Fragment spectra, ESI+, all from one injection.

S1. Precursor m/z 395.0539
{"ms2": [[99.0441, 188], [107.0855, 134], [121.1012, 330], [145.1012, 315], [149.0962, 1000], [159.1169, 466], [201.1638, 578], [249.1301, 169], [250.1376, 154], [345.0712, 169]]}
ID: Small ions: 159.1169 C12H15+, 149.0962 C10H13O+, 145.1012 C11H13+, 107.0855 C8H11+, 99.0441 C5H7O2+. No formula scored well. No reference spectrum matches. It comes off at 9.5 min.

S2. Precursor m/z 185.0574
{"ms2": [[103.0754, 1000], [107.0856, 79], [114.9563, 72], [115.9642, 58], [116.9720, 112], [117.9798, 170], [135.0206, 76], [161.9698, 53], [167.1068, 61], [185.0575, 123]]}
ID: Composition C10H10NaO2+; not identified further. Another ion of the same compound would help confirm this. Some main peaks are unassigned, so the spectrum may be mixed. It comes off at 9.5 min.

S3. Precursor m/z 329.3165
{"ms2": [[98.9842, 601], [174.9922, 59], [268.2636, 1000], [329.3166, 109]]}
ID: [M+H]+ of C19H40N2O2; a weak lead is N,N-dimethyl-3-(tetradecanoylamino)propan-1-amine oxide, CCCCCCCCCCCCCC(=O)NCCC[N+](C)(C)[O-] or something close to it. Class: Fatty Acyls. It comes off at 9.5 min.
Peak formulas, by exact mass: 268.2636: C17H34NO+ loss of C2H7NO; 329.3166: precursor
Chance of each structure for C19H40N2O2 [M+H]+: N,N-dimethyl-3-(tetradecanoylamino)propan-1-amine oxide, CCCCCCCCCCCCCC(=O)NCCC[N+](C)(C)[O-] (57%); none of these (43%)

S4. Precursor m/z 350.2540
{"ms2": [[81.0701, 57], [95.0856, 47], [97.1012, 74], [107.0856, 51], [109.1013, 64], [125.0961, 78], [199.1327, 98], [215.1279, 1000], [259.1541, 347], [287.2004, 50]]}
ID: Composition C17H36NO6+; not identified further. Some main peaks are unassigned, so the spectrum may be mixed. It comes off at 9.6 min.

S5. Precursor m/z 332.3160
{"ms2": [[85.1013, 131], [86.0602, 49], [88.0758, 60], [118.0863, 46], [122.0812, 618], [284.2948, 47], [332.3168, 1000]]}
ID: Tentative composition C19H42NO3+. It comes off at 9.6 min.
Peak formulas, by exact mass: 85.1013: C6H13+; 86.0602: C4H8NO+; 88.0758: C4H10NO+; 118.0863: C5H12NO2+; 122.0812: C4H12NO3+; 284.2948: C18H38NO+ loss of CH4O2; 332.3168: precursor

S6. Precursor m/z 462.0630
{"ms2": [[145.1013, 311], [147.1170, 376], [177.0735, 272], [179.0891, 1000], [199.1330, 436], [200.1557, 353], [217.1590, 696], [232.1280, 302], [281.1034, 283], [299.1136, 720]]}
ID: Small ions: 147.1170 C11H15+, 145.1013 C11H13+. No formula scored well. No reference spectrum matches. It comes off at 9.6 min.

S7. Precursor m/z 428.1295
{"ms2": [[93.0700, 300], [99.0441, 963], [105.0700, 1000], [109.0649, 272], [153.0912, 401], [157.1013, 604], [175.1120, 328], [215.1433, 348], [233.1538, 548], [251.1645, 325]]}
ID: Small ions: 157.1013 C12H13+, 153.0912 C9H13O2+, 109.0649 C7H9O+, 105.0700 C8H9+, 99.0441 C5H7O2+, 93.0700 C7H9+. Formula candidates: C17H22N3O10+ (95% of fragment height); C13H28NNaO11P+ (100% of fragment height). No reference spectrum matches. It comes off at 9.6 min.

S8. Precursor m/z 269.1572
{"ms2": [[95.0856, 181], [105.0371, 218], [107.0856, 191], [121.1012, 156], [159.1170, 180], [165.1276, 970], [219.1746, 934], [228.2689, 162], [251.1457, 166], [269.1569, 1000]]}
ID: Tentative composition C15H25O2S+. It comes off at 9.7 min.
Peak formulas, by exact mass: 95.0856: C7H11+ loss of C8H14O2S; 105.0371: C4H9OS+ loss of C11H16O; 107.0856: C8H11+ loss of C7H14O2S; 159.1170: C12H15+ loss of C3H10O2S; 165.1276: C11H17O+ loss of C4H8OS; 219.1746: C15H23O+ loss of H2OS; 251.1457: C15H23OS+ loss of H2O; 269.1569: precursor
Chance of each structure for C15H24O2S [M+H]+: CC(C)=CCCC(C)=CCC1C(C)=CCS1(=O)=O (13%); CC(C)=CCCC(C)=CCC1C=C(C)CS1(=O)=O (7%); CC(C)=CCCC(C)=CCCC1=CCS(=O)(=O)C1 (6%); CC(C)=CCCC(C)=CCC1C(C)C=CS1(=O)=O (5%); none of these (69%)

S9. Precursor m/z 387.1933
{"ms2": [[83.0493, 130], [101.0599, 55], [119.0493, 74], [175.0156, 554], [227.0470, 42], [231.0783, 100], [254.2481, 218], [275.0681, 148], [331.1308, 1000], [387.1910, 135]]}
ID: Ion C21H27N2O5+, likely [M+H]+ of C21H26N2O5; structure open. It comes off at 9.7 min.

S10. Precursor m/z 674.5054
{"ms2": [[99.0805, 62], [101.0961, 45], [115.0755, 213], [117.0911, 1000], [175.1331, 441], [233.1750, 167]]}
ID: Likely PPG (11), CC(O)COC(C)COC(C)COC(C)COC(C)COC(C)COC(C)COC(C)COC(C)COC(C)COC(C)CO (C33H68O12, [M+NH4]+). Class: Organooxygen compounds. It comes off at 9.7 min.
Peak formulas, by exact mass: 99.0805: C6H11O+; 101.0961: C6H13O+; 115.0755: C6H11O2+; 117.0911: C6H13O2+; 175.1331: C9H19O3+; 233.1750: C12H25O4+
Chance of each structure for C33H68O12 [M+NH4]+: PPG (11), CC(O)COC(C)COC(C)COC(C)COC(C)COC(C)COC(C)COC(C)COC(C)COC(C)COC(C)CO (71%); none of these (29%)

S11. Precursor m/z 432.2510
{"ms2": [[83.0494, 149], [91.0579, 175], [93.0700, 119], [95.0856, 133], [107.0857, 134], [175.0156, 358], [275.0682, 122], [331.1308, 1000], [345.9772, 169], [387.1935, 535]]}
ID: Precursor loses C2H7N to 387.1935. Small ions: 107.0857 C8H11+, 95.0856 C7H11+, 93.0700 C7H9+, 83.0494 C5H7O+. Formula candidates: C21H39NO6P+ (90% of fragment height). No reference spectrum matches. It comes off at 9.7 min.

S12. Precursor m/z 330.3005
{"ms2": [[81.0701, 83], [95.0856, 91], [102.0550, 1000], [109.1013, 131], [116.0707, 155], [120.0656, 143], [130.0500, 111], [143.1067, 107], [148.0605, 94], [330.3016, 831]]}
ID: [M+H]+ of C19H39NO3; a weak lead is CCCCCCCCCCCCCCCNC(C(=O)O)C(C)O or something close to it. It comes off at 9.7 min.
Peak formulas, by exact mass: 81.0701: C6H9+; 95.0856: C7H11+; 102.0550: C4H8NO2+; 109.1013: C8H13+; 116.0707: C5H10NO2+; 120.0656: C4H10NO3+; 143.1067: C8H15O2+ loss of C11H25NO; 330.3016: precursor
Chance of each structure for C19H39NO3 [M+H]+: CCCCCCCCCCCCCCCNC(C(=O)O)C(C)O (51%); none of these (49%)

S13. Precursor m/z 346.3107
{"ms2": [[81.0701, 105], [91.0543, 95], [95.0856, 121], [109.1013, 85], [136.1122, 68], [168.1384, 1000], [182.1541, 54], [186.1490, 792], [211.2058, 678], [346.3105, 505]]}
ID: Ion C23H40NO+, likely [M+H]+ of C23H39NO; structure open. It comes off at 9.7 min.
Peak formulas, by exact mass: 81.0701: C6H9+; 91.0543: C7H7+; 95.0856: C7H11+; 109.1013: C8H13+; 136.1122: C9H14N+; 168.1384: C10H18NO+ loss of C13H22; 182.1541: C11H20NO+ loss of C12H20; 211.2058: C14H27O+ loss of C9H13N; 346.3105: precursor

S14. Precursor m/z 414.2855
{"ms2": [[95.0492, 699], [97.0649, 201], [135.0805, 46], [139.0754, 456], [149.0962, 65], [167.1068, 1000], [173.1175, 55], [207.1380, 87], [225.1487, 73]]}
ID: Ion C22H40NO6+, likely [M+NH4]+ of C22H36O6; structure open. It comes off at 9.8 min.
Peak formulas, by exact mass: 95.0492: C6H7O+; 97.0649: C6H9O+; 135.0805: C9H11O+; 139.0754: C8H11O2+; 149.0962: C10H13O+; 167.1068: C10H15O2+; 173.1175: C9H17O3+; 207.1380: C13H19O2+; 225.1487: C13H21O3+ loss of C9H19NO3

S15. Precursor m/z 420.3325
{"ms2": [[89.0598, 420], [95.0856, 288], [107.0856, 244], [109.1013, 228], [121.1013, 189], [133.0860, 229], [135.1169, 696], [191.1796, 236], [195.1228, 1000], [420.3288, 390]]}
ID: Ion C22H46NO6+, likely [M+NH4]+ of C22H42O6; structure open. It comes off at 9.8 min.
Peak formulas, by exact mass: 95.0856: C7H11+; 107.0856: C8H11+; 109.1013: C8H13+; 135.1169: C10H15+; 191.1796: C14H23+; 195.1228: C8H19O5+; 420.3288: precursor

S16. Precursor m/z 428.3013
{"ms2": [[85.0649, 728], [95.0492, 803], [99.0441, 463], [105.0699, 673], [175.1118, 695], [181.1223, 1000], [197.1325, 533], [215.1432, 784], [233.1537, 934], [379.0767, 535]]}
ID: Tentative composition C23H42NO6+. It comes off at 9.8 min.
Peak formulas, by exact mass: 85.0649: C5H9O+; 95.0492: C6H7O+; 99.0441: C5H7O2+; 105.0699: C8H9+; 175.1118: C12H15O+; 181.1223: C11H17O2+; 197.1325: C15H17+; 215.1432: C15H19O+; 233.1537: C15H21O2+ loss of C8H21NO4

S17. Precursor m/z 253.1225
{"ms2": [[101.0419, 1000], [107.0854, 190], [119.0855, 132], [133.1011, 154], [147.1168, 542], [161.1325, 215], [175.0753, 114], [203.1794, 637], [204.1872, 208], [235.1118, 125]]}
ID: Ion C17H17O2+, likely [M+H]+ of C17H16O2; structure open. It comes off at 9.9 min.

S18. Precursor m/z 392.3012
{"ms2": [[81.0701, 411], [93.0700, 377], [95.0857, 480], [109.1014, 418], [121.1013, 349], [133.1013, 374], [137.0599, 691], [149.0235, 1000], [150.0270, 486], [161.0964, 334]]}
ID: Small ions: 137.0599 C8H9O2+, 133.1013 C10H13+, 109.1014 C8H13+, 95.0857 C7H11+, 93.0700 C7H9+, 81.0701 C6H9+. No formula scored well. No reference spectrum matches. It comes off at 9.9 min.

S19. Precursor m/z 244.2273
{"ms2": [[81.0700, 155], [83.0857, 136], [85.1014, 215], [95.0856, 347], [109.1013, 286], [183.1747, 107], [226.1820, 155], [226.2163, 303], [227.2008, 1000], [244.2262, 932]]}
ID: [M+H]+ of C14H29NO2; probably N-lauroylethanolamine, CCCCCCCCCCCC(=O)NCCO or a near isomer. Class: Organonitrogen compounds. It comes off at 9.9 min.
Peak formulas, by exact mass: 81.0700: C6H9+ loss of C8H21NO2; 83.0857: C6H11+ loss of C8H19NO2; 85.1014: C6H13+ loss of C8H17NO2; 95.0856: C7H11+ loss of C7H19NO2; 109.1013: C8H13+ loss of C6H17NO2; 183.1747: C12H23O+ loss of C2H7NO; 226.2163: C14H28NO+ loss of H2O; 227.2008: C14H27O2+ loss of NH3; 244.2262: precursor

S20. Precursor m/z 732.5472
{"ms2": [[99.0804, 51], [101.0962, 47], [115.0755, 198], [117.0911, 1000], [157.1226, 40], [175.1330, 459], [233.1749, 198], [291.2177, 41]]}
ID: Likely PPG (12), CC(O)COC(C)COC(C)COC(C)COC(C)COC(C)COC(C)COC(C)COC(C)COC(C)COC(C)COC(C)CO (C36H74O13, [M+NH4]+). Class: Organooxygen compounds. It comes off at 10.0 min.
Peak formulas, by exact mass: 99.0804: C6H11O+; 101.0962: C6H13O+; 115.0755: C6H11O2+; 117.0911: C6H13O2+; 157.1226: C9H17O2+; 175.1330: C9H19O3+; 233.1749: C12H25O4+; 291.2177: C15H31O5+
Chance of each structure for C36H74O13 [M+NH4]+: PPG (12), CC(O)COC(C)COC(C)COC(C)COC(C)COC(C)COC(C)COC(C)COC(C)COC(C)COC(C)COC(C)CO (89%); none of these (11%)

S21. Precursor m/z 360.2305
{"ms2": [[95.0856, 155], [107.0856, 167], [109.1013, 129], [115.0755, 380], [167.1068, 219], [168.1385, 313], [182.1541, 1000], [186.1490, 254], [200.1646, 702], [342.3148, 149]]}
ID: Small ions: 168.1385 C10H18NO+, 167.1068 C10H15O2+, 115.0755 C6H11O2+, 109.1013 C8H13+, 107.0856 C8H11+, 95.0856 C7H11+. No formula scored well. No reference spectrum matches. It comes off at 10.0 min.

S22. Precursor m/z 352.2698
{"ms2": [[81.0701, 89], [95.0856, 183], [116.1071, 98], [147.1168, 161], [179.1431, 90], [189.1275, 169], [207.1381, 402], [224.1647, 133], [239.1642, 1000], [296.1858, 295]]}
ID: Tentative composition C17H38NO6+. Another ion of the same compound would help confirm this. It comes off at 10.0 min.
Peak formulas, by exact mass: 81.0701: C6H9+; 95.0856: C7H11+; 116.1071: C6H14NO+; 147.1168: C11H15+; 179.1431: C12H19O+ loss of C5H19NO5; 189.1275: C13H17O+ loss of C4H21NO5; 239.1642: C14H23O3+ loss of C3H15NO3

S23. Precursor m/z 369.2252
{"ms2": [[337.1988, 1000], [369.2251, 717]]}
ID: Ion C18H34NaO6+, likely [M+Na]+ of C18H34O6; structure open. It comes off at 10.0 min.
Peak formulas, by exact mass: 337.1988: C17H30NaO5+ loss of CH4O; 369.2251: precursor

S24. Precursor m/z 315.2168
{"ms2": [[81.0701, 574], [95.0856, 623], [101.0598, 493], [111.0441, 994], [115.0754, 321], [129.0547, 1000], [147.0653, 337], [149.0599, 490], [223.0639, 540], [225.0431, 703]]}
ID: Ion C17H31O5+, likely [M+H]+ of C17H30O5; structure open. It comes off at 10.0 min.
Peak formulas, by exact mass: 81.0701: C6H9+; 95.0856: C7H11+; 101.0598: C5H9O2+; 111.0441: C6H7O2+; 115.0754: C6H11O2+; 129.0547: C6H9O3+ loss of C11H22O2; 147.0653: C6H11O4+ loss of C11H20O; 149.0599: C9H9O2+ loss of C8H22O3

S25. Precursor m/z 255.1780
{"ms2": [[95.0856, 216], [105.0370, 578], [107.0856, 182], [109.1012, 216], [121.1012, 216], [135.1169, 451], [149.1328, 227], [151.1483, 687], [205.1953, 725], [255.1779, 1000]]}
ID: Tentative composition C15H27OS+. It comes off at 10.1 min.
Peak formulas, by exact mass: 95.0856: C7H11+ loss of C8H16OS; 105.0370: C4H9OS+ loss of C11H18; 107.0856: C8H11+ loss of C7H16OS; 109.1012: C8H13+ loss of C7H14OS; 135.1169: C10H15+ loss of C5H12OS; 149.1328: C11H17+ loss of C4H10OS; 151.1483: C11H19+ loss of C4H8OS; 205.1953: C15H25+ loss of H2OS; 255.1779: precursor

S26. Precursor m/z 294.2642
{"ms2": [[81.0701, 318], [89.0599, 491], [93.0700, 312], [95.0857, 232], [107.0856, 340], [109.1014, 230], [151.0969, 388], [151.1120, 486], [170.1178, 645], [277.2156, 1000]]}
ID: Tentative composition C15H36NO4+. Another ion of the same compound would help confirm this. It comes off at 10.1 min.
Peak formulas, by exact mass: 81.0701: C6H9+; 93.0700: C7H9+; 95.0857: C7H11+ loss of C8H25NO4; 107.0856: C8H11+ loss of C7H25NO4; 109.1014: C8H13+ loss of C7H23NO4; 151.0969: C6H15O4+ loss of C9H21N; 151.1120: C10H15O+ loss of C5H21NO3

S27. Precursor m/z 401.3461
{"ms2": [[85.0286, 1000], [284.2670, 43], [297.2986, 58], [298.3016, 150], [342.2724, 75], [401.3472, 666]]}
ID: Tentative composition C23H46NO4+. The selected precursor is its M+1 isotope peak. It comes off at 10.1 min.

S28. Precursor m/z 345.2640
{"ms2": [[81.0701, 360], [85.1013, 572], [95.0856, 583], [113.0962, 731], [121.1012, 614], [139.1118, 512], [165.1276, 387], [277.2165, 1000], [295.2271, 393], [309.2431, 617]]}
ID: Tentatively the lipid FA 18:1;O3 methyl ester (C19H36O5, [M+H]+). It comes off at 10.2 min.
Peak formulas, by exact mass: 81.0701: C6H9+; 85.1013: C6H13+; 95.0856: C7H11+; 113.0962: C7H13O+; 139.1118: C9H15O+; 165.1276: C11H17O+ loss of C8H20O4; 277.2165: C18H29O2+ loss of CH8O3; 295.2271: C18H31O3+ loss of CH6O2; 309.2431: C19H33O3+ loss of 2 H2O

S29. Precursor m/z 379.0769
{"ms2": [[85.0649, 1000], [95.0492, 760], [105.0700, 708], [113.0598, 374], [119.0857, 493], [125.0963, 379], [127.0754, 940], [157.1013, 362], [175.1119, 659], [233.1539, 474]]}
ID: Small ions: 157.1013 C12H13+, 127.0754 C7H11O2+, 125.0963 C8H13O+, 119.0857 C9H11+, 113.0598 C6H9O2+, 105.0700 C8H9+, 95.0492 C6H7O+, 85.0649 C5H9O+. Formula candidates: C16H20BrN4O2+ (95% of fragment height); C19H20ClO4S+ (95% of fragment height). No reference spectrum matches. It comes off at 10.2 min.

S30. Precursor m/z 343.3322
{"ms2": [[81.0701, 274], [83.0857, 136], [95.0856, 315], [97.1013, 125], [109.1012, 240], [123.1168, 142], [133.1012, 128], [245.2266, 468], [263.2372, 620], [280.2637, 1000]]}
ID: Small ions: 133.1012 C10H13+, 123.1168 C9H15+, 109.1012 C8H13+, 97.1013 C7H13+, 95.0856 C7H11+, 83.0857 C6H11+, 81.0701 C6H9+. Formula candidates: C20H43N2O2+ (83% of fragment height). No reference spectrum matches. It comes off at 10.2 min.

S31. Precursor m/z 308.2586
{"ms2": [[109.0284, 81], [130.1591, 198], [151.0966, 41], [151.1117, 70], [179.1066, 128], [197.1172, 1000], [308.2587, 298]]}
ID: Tentative composition C19H34NO2+. This scan alone may not settle the call. Some main peaks are unassigned, so the spectrum may be mixed. It comes off at 10.2 min.

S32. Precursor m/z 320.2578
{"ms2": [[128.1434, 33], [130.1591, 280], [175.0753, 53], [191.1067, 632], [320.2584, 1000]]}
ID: Tentative composition C20H34NO2+. This scan alone may not settle the call. It comes off at 10.2 min.
Peak formulas, by exact mass: 128.1434: C8H18N+ loss of C12H16O2; 130.1591: C8H20N+ loss of C12H14O2; 175.0753: C11H11O2+ loss of C9H23N; 191.1067: C12H15O2+ loss of C8H19N; 320.2584: precursor

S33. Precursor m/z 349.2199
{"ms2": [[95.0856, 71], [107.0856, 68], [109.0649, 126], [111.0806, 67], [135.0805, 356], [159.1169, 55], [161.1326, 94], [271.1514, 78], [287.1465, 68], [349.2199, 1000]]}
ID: Formula candidates: C21H33O2S+ (83% of fragment height). If C21H33O2S+: fragments: 287.1465 C18H23OS+, 271.1514 C18H23S+, 161.1326 C12H17+, 159.1169 C12H15+, 135.0805 C9H11O+, 111.0806 C7H11O+, 109.0649 C7H9O+, 107.0856 C8H11+, 95.0856 C7H11+. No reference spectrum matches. It comes off at 10.2 min.

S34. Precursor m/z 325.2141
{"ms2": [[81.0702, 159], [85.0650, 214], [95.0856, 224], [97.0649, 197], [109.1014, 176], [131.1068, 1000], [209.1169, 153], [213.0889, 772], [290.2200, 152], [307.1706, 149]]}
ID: Small ions: 131.1068 C7H15O2+, 109.1014 C8H13+, 97.0649 C6H9O+, 95.0856 C7H11+, 85.0650 C5H9O+, 81.0702 C6H9+. Formula candidates: C15H34O5P+ (82% of fragment height). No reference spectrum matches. It comes off at 10.2 min.

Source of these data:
Source given for the study: environmental samples
Mass spectrometer: Q Exactive
Study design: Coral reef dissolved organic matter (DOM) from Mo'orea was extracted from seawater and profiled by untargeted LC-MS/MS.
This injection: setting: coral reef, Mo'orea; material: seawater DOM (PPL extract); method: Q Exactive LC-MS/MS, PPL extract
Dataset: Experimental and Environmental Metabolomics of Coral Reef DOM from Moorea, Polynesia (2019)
